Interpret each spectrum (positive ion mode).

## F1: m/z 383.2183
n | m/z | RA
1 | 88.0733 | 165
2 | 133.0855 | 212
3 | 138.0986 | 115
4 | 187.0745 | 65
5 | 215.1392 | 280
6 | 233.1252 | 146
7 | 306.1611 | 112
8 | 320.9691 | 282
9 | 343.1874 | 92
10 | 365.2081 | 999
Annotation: Best ion formula, uncertain: C22H32NaO4+. Eluted at 6.5 min.
Peak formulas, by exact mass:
  187.0745: C12H11O2+ (C10H21NaO2 lost)
  215.1392: C13H20NaO+ (C9H12O3 lost)
  343.1874: C19H28NaO4+ (C3H4 lost)
  365.2081: C22H30NaO3+ (H2O lost)

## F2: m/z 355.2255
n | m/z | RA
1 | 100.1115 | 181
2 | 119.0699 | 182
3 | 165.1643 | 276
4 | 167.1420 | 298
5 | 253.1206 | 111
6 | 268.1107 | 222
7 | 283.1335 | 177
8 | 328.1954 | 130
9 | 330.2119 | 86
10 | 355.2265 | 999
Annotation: Best ion formula, uncertain: C23H31O3+. Eluted at 7.0 min.
Peak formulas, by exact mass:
  119.0699: C5H11O3+
  165.1643: C12H21+ (C11H10O3 lost)
  167.1420: C11H19O+ (C12H12O2 lost)
  253.1206: C17H17O2+ (C6H14O lost)
  283.1335: C18H19O3+ (C5H12 lost)
  355.2265: C23H31O3+ (precursor)

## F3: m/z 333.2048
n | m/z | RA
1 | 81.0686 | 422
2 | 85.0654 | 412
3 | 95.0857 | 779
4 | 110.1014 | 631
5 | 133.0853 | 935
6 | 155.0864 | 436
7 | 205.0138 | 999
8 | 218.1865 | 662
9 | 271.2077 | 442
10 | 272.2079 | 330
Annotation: Best ion formula, uncertain: C20H29O4+. A better scan would help confirm this. Eluted at 7.0 min.

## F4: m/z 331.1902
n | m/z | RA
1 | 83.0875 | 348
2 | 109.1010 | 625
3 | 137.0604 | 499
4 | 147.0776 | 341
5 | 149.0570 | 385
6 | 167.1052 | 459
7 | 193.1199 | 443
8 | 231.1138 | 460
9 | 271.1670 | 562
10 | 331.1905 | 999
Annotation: Composition C20H27O4+; not identified further. A better scan would help confirm this. Eluted at 6.7 min.

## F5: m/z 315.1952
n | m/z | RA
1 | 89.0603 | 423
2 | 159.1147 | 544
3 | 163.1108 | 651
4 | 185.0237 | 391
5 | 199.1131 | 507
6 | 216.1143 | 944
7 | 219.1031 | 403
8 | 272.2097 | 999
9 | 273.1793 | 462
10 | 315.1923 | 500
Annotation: Low-mass fragments fit 89.0603 C4H9O2+. Commonly read as 89.0603 (polyethylene glycol unit), though other structures fit. Formula: undetermined. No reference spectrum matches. Eluted at 6.8 min.

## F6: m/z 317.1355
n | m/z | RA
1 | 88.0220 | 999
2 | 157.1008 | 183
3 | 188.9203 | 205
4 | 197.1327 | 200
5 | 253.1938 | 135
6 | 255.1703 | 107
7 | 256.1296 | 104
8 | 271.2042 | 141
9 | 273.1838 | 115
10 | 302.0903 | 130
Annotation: Best ion formula, uncertain: C16H22NaO5+. The call may need more than this one scan. Some main peaks are unassigned, so the spectrum may be mixed. Eluted at 6.6 min.

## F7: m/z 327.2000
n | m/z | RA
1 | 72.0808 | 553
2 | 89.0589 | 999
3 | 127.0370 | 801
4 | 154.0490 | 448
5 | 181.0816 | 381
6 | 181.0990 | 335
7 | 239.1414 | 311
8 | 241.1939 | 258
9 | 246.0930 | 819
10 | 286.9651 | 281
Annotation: Low-mass fragments fit 89.0589 C4H9O2+, 72.0808 C4H10N+. Commonly read as 89.0589 (polyethylene glycol unit), though other structures fit. Formula: undetermined. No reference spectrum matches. Eluted at 6.6 min.

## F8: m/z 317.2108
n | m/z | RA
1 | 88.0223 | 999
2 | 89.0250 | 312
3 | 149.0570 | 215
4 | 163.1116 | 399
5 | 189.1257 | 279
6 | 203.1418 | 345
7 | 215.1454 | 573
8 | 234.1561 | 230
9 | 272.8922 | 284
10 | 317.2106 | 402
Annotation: Best ion formula, uncertain: C20H29O3+. Some main peaks are unassigned, so the spectrum may be mixed. Eluted at 6.6 min.

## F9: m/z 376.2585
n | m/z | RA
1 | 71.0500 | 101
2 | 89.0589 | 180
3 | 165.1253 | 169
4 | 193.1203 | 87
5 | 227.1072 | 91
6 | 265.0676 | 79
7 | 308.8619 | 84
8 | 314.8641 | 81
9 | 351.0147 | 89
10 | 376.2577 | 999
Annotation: Ion C21H34N3O3+, likely [M+H]+ of C21H33N3O3; structure open. A better scan would help confirm this. Eluted at 7.0 min.
Structure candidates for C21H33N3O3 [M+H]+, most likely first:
  CC(C)(C)C(=O)Nc1cc(NC(=O)C(C)(C)C)cc(NC(=O)C(C)(C)C)c1: 36%
  CCC(=O)Nc1cc(NC(=O)CC(C)(C)C)cc(NC(=O)CC(C)(C)C)c1: 3%
  none of these: 61%
Peak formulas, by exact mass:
  71.0500: C4H7O+
  165.1253: C9H15N3+•
  193.1203: C10H15N3O+•
  376.2577: C21H34N3O3+ (precursor)

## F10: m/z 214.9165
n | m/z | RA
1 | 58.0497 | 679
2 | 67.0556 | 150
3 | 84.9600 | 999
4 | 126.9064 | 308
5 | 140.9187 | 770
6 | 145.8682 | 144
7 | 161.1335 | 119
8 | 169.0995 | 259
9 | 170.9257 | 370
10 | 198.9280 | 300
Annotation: Likely inorganic or metal-containing ion. Eluted at 6.9 min.

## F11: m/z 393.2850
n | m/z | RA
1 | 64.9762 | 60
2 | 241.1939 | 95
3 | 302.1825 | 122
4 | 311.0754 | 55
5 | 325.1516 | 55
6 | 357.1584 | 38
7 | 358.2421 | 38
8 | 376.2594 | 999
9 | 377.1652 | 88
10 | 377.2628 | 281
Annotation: Best ion formula, uncertain: C21H37N4O3+. Eluted at 7.0 min.
Structure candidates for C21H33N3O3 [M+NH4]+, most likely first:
  CC(C)(C)C(=O)Nc1cc(NC(=O)C(C)(C)C)cc(NC(=O)C(C)(C)C)c1: 21%
  none of these: 79%
Peak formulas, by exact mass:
  241.1939: C18H25+ (C3H12N4O3 lost)
  376.2594: C21H34N3O3+ (NH3 lost)

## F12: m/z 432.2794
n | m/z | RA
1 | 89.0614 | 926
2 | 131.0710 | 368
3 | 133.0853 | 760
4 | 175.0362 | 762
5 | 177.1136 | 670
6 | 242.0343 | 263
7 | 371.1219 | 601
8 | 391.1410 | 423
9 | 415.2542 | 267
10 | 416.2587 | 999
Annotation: Best ion formula, uncertain: C18H42NO10+. The call may need more than this one scan. Some main peaks are unassigned, so the spectrum may be mixed. Eluted at 6.8 min.

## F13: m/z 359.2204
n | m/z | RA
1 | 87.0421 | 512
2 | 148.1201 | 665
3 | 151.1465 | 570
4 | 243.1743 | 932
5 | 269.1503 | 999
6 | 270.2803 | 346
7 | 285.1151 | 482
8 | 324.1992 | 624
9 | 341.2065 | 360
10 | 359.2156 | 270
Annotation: Best ion formula, uncertain: C22H31O4+. This ion alone may not settle the call. Some main peaks are unassigned, so the spectrum may be mixed. Eluted at 6.6 min.

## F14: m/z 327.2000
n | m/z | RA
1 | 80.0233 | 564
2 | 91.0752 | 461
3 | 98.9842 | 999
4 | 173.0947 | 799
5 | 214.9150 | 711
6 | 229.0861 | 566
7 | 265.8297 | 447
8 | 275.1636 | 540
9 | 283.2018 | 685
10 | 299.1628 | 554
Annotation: Low-mass fragments fit 91.0752 C4H11O2+, 80.0233 C3H2N3+. Formula: undetermined. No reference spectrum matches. Eluted at 7.1 min.

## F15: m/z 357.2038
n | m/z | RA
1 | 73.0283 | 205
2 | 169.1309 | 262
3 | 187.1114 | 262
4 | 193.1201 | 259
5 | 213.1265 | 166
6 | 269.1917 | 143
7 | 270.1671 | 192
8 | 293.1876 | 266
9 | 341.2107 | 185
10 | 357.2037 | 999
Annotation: Best ion formula, uncertain: C20H30NaO4+. This ion alone may not settle the call. Eluted at 6.8 min.

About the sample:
Organism: Tolypocladium inflatum
Instrument: 6545 Q-TOF LC/MS
Preparation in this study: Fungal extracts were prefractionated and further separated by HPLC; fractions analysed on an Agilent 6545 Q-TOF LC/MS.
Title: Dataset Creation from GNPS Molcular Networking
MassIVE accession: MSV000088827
